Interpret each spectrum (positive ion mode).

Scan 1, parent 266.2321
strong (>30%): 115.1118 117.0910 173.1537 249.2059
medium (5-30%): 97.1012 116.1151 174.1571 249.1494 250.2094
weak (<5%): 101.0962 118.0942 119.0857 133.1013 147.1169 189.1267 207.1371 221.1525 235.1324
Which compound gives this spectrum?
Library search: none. No formula scored well. Eluted at 8.0 min.

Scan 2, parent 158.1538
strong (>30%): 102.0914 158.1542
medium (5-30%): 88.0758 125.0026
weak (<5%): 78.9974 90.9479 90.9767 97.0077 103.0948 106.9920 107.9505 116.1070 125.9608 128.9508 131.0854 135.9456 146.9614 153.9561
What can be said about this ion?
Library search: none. No formula scored well. By mass alone: 88.0758 C4H10NO+. Eluted at 8.0 min.

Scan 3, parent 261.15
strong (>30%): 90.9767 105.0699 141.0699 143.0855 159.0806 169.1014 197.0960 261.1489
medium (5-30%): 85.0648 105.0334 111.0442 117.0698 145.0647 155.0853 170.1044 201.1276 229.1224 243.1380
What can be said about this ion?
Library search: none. No formula scored well. By mass alone: 169.1014 C13H13+, 155.0853 C12H11+, 143.0855 C11H11+, 141.0699 C11H9+, 117.0698 C9H9+, 105.0699 C8H9+. Eluted at 8.2 min.

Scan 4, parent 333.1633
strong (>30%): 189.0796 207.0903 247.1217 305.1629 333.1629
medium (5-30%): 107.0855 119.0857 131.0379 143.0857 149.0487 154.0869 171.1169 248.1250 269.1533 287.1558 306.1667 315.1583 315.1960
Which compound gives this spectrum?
Likely metal adduct ion. (p = 0.54). Eluted at 8.0 min.

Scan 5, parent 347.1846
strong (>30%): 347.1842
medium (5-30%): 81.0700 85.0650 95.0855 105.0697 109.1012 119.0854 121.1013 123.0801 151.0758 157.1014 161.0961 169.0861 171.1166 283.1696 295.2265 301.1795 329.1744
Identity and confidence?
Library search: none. No formula scored well. By mass alone: 171.1166 C13H15+, 157.1014 C12H13+, 121.1013 C9H13+, 119.0854 C9H11+, 109.1012 C8H13+, 105.0697 C8H9+, 95.0855 C7H11+, 81.0700 C6H9+. Eluted at 8.3 min.

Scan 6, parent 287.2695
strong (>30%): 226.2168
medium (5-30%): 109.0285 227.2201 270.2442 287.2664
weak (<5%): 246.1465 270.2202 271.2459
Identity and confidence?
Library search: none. No formula scored well. Eluted at 8.2 min.

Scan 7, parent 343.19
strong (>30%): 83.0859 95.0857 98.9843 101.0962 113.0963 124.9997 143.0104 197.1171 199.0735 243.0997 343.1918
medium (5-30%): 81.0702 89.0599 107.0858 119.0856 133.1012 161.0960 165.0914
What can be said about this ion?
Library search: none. No formula scored well. By mass alone: 133.1012 C10H13+, 119.0856 C9H11+, 107.0858 C8H11+, 95.0857 C7H11+, 89.0599 C4H9O2+, 83.0859 C6H11+, 81.0702 C6H9+. Often a marker: 89.0599 (polyethylene glycol unit); isomers are possible. Eluted at 8.2 min.

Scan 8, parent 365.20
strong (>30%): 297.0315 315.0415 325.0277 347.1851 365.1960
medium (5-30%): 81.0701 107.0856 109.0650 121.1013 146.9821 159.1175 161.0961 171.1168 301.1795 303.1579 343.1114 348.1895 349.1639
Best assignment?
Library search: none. No formula scored well. By mass alone: 171.1168 C13H15+, 159.1175 C12H15+, 121.1013 C9H13+, 107.0856 C8H11+, 81.0701 C6H9+. Eluted at 8.1 min.

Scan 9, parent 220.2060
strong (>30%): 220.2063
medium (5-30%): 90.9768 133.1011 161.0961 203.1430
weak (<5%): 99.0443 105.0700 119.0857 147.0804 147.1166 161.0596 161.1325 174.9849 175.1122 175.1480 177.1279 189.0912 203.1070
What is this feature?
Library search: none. No formula scored well. By mass alone: 161.1325 C12H17+, 147.1166 C11H15+, 133.1011 C10H13+, 119.0857 C9H11+, 105.0700 C8H9+. Eluted at 7.9 min.

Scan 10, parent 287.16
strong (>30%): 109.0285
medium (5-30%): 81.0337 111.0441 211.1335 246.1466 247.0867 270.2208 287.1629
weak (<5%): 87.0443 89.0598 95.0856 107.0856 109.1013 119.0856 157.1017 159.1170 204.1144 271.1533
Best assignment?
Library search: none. No formula scored well. Eluted at 8.0 min.

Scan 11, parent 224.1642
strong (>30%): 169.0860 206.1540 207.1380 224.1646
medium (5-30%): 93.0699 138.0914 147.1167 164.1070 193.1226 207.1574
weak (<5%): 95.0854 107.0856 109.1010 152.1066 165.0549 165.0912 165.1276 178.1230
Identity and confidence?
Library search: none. No formula scored well. By mass alone: 147.1167 C11H15+, 107.0856 C8H11+, 95.0854 C7H11+, 93.0699 C7H9+. Eluted at 8.2 min.

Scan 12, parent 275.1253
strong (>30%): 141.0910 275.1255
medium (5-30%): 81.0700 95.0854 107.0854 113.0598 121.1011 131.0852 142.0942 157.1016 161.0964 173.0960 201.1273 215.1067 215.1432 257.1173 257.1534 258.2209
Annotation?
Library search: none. No formula scored well. By mass alone: 131.0852 C10H11+, 121.1011 C9H13+, 107.0854 C8H11+, 95.0854 C7H11+, 81.0700 C6H9+. Eluted at 8.3 min.

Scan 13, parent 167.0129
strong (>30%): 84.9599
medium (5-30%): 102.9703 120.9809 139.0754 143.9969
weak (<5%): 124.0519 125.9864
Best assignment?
Likely inorganic or metal-containing ion. (p = 0.80). Eluted at 8.1 min.

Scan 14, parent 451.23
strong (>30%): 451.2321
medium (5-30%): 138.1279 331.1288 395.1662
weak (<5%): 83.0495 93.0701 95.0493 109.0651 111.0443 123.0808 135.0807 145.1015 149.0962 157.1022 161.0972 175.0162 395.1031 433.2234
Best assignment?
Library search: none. No formula scored well. By mass alone: 157.1022 C12H13+, 145.1015 C11H13+, 138.1279 C9H16N+, 93.0701 C7H9+. Eluted at 8.2 min.

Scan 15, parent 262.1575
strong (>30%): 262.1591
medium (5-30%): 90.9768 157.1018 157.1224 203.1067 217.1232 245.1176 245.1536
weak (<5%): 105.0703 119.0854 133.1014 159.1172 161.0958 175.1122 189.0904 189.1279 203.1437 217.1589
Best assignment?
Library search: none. No formula scored well. By mass alone: 159.1172 C12H15+, 157.1018 C12H13+, 133.1014 C10H13+, 119.0854 C9H11+, 105.0703 C8H9+. Eluted at 8.0 min.

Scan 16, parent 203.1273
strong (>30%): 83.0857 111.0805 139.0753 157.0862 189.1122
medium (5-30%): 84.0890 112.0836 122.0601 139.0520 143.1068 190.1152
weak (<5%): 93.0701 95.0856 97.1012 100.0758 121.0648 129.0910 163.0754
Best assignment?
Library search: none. No formula scored well. By mass alone: 83.0857 C6H11+. Eluted at 8.2 min.

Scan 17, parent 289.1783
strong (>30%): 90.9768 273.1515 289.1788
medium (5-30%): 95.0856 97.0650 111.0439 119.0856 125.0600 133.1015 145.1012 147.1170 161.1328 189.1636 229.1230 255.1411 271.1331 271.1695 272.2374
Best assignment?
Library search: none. No formula scored well. By mass alone: 161.1328 C12H17+, 147.1170 C11H15+, 145.1012 C11H13+, 133.1015 C10H13+, 119.0856 C9H11+, 95.0856 C7H11+. Eluted at 8.2 min.

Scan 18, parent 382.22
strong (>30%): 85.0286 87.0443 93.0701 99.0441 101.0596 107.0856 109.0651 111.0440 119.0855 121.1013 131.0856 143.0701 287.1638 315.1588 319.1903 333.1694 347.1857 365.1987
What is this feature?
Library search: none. No formula scored well. By mass alone: 131.0856 C10H11+, 121.1013 C9H13+, 119.0855 C9H11+, 107.0856 C8H11+, 93.0701 C7H9+, 87.0443 C4H7O2+, 85.0286 C4H5O2+. Eluted at 8.2 min.

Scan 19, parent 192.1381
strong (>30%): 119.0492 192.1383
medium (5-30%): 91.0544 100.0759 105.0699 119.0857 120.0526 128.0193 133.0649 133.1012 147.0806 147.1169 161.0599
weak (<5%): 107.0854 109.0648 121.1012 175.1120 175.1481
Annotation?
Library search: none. No formula scored well. By mass alone: 147.1169 C11H15+, 133.1012 C10H13+, 119.0857 C9H11+, 105.0699 C8H9+, 91.0544 C7H7+. Eluted at 8.1 min.

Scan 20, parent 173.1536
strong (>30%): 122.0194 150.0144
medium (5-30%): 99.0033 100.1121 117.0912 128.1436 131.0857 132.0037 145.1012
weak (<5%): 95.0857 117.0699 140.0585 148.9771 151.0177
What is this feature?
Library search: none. No formula scored well. By mass alone: 128.1436 C8H18N+, 100.1121 C6H14N+. Eluted at 8.1 min.

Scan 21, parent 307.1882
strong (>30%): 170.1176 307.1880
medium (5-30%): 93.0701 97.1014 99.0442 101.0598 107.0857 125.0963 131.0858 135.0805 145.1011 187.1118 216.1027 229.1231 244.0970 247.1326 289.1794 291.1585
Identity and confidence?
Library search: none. No formula scored well. By mass alone: 145.1011 C11H13+, 131.0858 C10H11+, 107.0857 C8H11+, 97.1014 C7H13+, 93.0701 C7H9+. Eluted at 8.0 min.

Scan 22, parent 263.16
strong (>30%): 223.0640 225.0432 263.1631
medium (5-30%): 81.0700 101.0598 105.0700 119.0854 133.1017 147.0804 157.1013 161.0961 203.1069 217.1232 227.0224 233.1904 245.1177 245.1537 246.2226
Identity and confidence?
Likely siloxane background ion. (p = 0.95). Eluted at 8.2 min.

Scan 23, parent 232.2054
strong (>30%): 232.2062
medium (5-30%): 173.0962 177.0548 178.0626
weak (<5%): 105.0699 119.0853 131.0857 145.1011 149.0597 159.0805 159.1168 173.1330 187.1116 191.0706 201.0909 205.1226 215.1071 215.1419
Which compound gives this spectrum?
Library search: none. No formula scored well. By mass alone: 173.1330 C13H17+, 159.1168 C12H15+, 145.1011 C11H13+, 131.0857 C10H11+, 119.0853 C9H11+, 105.0699 C8H9+. Eluted at 8.0 min.

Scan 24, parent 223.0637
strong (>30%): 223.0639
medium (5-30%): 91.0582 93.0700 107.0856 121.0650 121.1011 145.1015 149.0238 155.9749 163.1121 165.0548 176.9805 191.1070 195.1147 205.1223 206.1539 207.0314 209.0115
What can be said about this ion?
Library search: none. No formula scored well. By mass alone: 107.0856 C8H11+, 93.0700 C7H9+. Eluted at 8.1 min.

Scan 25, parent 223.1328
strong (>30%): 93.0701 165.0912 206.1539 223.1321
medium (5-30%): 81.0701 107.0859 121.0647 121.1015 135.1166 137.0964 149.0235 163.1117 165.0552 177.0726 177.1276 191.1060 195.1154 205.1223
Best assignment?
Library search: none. No formula scored well. By mass alone: 135.1166 C10H15+, 121.1015 C9H13+, 107.0859 C8H11+, 93.0701 C7H9+, 81.0701 C6H9+. Eluted at 8.1 min.

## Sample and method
Source given for the study: environmental samples
Acquired on: Q Exactive
Preparation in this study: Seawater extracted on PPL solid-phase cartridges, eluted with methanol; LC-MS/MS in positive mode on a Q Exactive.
Method: positive mode
Material: seawater dissolved organic matter
Extract: PPL solid-phase extraction
Title: Marine DOM Hawaii K-Bay Survey
